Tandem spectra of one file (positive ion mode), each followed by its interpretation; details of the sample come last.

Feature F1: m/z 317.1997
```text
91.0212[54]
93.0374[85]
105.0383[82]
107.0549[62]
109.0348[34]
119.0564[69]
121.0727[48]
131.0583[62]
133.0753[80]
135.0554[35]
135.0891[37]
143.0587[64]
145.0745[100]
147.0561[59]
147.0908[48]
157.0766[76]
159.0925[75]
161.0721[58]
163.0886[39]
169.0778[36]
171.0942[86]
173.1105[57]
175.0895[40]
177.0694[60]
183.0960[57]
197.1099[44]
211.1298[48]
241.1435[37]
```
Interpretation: By mass alone: 157.0766 C10H9N2+. No confident formula. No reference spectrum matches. Elutes at 3.7 min.

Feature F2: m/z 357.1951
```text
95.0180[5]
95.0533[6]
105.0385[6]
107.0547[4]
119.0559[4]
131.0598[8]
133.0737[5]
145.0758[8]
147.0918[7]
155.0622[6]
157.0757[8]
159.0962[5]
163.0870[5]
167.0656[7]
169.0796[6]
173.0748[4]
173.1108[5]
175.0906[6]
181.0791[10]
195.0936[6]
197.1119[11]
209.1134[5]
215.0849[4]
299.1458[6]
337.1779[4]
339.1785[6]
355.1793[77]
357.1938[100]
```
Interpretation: By mass alone: 157.0757 C10H9N2+, 147.0918 C9H11N2+, 145.0758 C9H9N2+, 131.0598 C8H7N2+. No confident formula. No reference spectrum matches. Elutes at 3.7 min.

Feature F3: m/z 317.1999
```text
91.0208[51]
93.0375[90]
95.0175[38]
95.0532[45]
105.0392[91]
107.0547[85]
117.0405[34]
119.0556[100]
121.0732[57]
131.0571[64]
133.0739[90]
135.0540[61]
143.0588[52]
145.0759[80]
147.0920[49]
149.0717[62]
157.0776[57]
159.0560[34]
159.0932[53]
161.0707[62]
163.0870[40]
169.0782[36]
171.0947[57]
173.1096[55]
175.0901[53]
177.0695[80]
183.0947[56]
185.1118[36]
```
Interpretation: By mass alone: 147.0920 C9H11N2+, 145.0759 C9H9N2+. No confident formula. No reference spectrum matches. Elutes at 3.7 min.

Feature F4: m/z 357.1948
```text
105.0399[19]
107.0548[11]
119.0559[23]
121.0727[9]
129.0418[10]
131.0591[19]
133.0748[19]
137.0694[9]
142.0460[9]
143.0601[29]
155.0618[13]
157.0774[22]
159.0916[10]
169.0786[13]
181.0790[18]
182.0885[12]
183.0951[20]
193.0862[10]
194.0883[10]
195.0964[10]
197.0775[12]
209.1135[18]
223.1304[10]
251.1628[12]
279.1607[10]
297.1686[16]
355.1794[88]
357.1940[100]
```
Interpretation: By mass alone: 159.0916 C10H11N2+, 143.0601 C9H7N2+. No confident formula. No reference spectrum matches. Elutes at 3.7 min.

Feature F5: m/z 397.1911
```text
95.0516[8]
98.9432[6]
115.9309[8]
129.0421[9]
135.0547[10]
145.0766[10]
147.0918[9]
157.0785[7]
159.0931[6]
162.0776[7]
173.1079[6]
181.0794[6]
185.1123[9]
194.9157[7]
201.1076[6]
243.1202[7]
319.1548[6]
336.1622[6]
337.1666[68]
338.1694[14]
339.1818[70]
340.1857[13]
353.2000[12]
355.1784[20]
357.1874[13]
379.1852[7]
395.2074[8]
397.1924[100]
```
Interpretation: Mass differences fit CO2 to 353.2000. By mass alone: 173.1079 C11H13N2+, 162.0776 C7H8N5+, 147.0918 C9H11N2+, 145.0766 C9H9N2+. No confident formula. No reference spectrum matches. Elutes at 3.7 min.

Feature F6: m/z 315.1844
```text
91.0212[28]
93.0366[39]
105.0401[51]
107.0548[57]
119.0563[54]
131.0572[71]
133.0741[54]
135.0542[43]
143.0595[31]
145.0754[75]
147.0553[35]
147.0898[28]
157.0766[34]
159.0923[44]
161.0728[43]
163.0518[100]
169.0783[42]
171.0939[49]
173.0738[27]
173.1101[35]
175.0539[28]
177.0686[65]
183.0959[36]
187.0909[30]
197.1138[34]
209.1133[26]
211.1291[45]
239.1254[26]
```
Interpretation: By mass alone: 159.0923 C10H11N2+, 157.0766 C10H9N2+. No confident formula. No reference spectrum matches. Elutes at 3.8 min.

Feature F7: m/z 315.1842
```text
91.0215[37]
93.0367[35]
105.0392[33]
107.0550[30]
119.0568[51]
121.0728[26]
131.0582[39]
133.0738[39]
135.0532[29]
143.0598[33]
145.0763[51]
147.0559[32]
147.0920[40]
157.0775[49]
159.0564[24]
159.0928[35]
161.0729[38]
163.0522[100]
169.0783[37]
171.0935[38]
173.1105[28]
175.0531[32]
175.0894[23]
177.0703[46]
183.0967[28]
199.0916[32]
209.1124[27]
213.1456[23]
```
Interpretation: By mass alone: 147.0920 C9H11N2+, 145.0763 C9H9N2+. No confident formula. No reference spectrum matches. Elutes at 3.8 min.

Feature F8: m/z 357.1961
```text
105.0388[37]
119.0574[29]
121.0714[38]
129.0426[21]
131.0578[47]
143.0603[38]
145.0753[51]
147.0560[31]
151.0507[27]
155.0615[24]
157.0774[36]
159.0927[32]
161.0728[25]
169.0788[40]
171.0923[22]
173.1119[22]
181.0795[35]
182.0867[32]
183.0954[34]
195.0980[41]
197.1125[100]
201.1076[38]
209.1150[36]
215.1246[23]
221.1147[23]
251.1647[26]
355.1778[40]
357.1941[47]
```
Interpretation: By mass alone: 143.0603 C9H7N2+. No confident formula. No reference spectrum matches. Elutes at 3.8 min.

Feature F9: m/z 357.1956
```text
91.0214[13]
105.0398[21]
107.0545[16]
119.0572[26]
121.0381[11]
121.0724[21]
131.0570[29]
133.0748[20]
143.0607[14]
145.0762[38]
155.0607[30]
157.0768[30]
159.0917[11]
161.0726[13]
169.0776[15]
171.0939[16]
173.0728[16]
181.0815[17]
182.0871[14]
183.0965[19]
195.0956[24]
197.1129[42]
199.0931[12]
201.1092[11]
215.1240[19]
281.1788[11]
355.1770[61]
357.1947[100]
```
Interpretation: By mass alone: 159.0917 C10H11N2+, 155.0607 C10H7N2+, 145.0762 C9H9N2+, 143.0607 C9H7N2+. No confident formula. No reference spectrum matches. Elutes at 3.8 min.

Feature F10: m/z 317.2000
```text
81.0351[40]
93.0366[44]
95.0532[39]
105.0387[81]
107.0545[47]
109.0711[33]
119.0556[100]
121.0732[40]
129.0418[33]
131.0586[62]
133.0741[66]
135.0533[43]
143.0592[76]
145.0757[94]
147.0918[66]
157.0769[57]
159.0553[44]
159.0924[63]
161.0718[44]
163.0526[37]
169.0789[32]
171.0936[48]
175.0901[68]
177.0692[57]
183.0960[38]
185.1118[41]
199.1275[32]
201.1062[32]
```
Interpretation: By mass alone: 147.0918 C9H11N2+, 145.0757 C9H9N2+. No confident formula. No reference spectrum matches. Elutes at 3.8 min.

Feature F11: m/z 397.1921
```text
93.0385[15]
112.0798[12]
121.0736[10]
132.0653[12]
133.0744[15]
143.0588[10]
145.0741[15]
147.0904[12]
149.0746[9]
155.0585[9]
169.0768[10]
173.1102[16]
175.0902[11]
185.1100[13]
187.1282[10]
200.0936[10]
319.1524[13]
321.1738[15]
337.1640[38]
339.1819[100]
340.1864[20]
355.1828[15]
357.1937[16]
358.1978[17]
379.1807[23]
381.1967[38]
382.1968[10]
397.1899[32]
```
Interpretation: Mass differences fit H2O to 379.1807. By mass alone: 132.0653 C5H10NO3+. No confident formula. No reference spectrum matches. Elutes at 3.9 min.

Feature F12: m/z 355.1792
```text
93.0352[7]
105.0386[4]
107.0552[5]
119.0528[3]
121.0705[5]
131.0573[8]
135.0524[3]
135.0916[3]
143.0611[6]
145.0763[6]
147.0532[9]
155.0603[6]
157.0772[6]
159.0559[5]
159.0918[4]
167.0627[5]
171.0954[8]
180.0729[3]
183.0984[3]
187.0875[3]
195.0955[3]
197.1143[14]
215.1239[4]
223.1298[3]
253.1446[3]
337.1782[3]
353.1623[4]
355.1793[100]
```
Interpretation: By mass alone: 159.0918 C10H11N2+, 145.0763 C9H9N2+, 135.0916 C8H11N2+. No confident formula. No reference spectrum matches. Elutes at 3.9 min.

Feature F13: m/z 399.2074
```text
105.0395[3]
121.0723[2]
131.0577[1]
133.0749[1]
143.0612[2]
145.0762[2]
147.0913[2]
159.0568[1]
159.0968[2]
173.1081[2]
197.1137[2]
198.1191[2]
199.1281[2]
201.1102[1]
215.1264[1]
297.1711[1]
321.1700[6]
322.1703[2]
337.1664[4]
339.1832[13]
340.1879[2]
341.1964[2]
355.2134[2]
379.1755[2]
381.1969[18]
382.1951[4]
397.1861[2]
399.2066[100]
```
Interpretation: Mass differences fit H2O to 381.1969. By mass alone: 147.0913 C9H11N2+, 145.0762 C9H9N2+. No confident formula. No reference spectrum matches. Elutes at 3.9 min.

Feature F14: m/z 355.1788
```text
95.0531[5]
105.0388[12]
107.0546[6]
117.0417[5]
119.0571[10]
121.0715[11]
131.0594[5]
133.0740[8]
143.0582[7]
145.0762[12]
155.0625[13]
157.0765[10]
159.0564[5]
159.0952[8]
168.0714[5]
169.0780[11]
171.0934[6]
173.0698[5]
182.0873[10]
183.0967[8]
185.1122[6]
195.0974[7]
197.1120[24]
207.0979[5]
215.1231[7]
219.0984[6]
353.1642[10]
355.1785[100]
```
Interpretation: By mass alone: 157.0765 C10H9N2+, 145.0762 C9H9N2+. No confident formula. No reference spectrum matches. Elutes at 3.9 min.

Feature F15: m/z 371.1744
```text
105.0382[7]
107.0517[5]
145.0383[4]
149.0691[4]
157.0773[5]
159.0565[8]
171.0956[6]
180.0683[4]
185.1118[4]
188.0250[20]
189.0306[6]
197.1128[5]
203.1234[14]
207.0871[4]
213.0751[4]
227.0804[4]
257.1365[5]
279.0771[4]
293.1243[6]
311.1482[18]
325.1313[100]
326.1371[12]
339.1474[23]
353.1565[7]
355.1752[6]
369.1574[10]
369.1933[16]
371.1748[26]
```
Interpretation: Mass differences fit CH4O to 339.1474, C2H6O to 325.1313. No confident formula. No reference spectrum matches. Elutes at 3.9 min.

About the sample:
Species: Sarcophyton glaucum
Instrument: maXis
Study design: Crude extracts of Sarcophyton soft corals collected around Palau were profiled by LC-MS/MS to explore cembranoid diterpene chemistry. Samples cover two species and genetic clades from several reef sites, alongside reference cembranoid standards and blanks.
Material: soft coral crude extract
Latitude and longitude as deposited: 7.54 N, 134.47 E
Strain: S. glaucum clade F
Extract: dichloromethane-methanol (1:1)
Method: C18 reverse phase, ESI positive, maXis
Setting: West Channel
Data set: Sarcophyton coral samples from Palau
Repository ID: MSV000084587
